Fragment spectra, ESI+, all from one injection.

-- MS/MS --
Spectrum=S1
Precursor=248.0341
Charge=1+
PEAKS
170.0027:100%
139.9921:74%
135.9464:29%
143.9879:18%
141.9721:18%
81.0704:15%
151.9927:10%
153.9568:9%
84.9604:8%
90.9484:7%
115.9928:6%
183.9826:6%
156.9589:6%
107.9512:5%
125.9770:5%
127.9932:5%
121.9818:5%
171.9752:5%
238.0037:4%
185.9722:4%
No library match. Candidate ion formulas, none certain: C7H10N3O5S+ (score 0.09, explains 72%). RT 5.4 min.

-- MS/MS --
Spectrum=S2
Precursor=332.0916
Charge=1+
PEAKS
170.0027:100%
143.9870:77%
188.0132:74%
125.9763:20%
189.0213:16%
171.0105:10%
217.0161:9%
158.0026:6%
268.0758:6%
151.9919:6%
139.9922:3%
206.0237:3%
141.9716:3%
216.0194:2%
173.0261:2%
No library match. Candidate ion formulas, none certain: C12H18N3O6S+ (score 0.44, explains 93%). RT 5.5 min.

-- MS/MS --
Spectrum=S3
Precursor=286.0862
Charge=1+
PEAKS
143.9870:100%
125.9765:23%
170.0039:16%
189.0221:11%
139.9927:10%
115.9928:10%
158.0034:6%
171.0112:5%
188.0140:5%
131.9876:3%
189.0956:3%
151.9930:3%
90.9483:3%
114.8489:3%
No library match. Candidate ion formulas, none certain: C11H16N3O4S+ (score 0.27, explains 88%). RT 5.5 min.

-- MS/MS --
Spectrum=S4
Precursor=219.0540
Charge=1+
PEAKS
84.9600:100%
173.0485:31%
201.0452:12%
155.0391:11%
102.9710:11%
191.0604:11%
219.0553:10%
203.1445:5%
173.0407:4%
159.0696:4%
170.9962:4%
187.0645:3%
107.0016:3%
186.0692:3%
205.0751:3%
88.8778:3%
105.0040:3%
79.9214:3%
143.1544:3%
Likely calcium adduct ion: CaC7H15O5+. Confidence 0.85. RT 5.5 min.

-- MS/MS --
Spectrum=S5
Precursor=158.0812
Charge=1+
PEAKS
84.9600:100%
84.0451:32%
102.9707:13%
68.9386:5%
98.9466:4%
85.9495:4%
Ion C7H12NO3+, likely [M+H]+ of C7H11NO3; structure open. Some main peaks are unassigned, so the spectrum may be mixed. RT 5.7 min.

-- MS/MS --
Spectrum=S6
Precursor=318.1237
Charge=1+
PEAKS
245.1074:100% = C17H13N2+ (C2H3NO2 lost)
244.0998:38% = C17H12N2+•
125.8294:6%
118.0990:5%
234.2077:5%
186.0377:5%
157.9615:5%
70.9558:5%
58.9801:5%
162.8671:4%
Tentative composition C19H16N3O2+. Confidence 0.73. RT 8.6 min.

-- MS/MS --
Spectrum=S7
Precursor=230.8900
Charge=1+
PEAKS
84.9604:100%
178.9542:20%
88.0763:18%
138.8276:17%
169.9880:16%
Tentative composition C4HBrNaO5+. Some main peaks are unassigned, so the spectrum may be mixed. RT 9.7 min.

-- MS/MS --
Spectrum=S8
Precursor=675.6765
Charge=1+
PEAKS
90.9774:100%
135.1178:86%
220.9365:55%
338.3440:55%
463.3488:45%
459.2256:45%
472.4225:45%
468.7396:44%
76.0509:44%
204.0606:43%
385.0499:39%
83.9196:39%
Ion formula C44H87N2O2+; adduct and structure open. A better scan would help confirm this. Some main peaks are unassigned, so the spectrum may be mixed. RT 11.6 min.

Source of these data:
Instrument: Thermo Fusion
Sample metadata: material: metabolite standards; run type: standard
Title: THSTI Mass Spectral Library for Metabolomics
Keywords: metabolomics, standards
Repository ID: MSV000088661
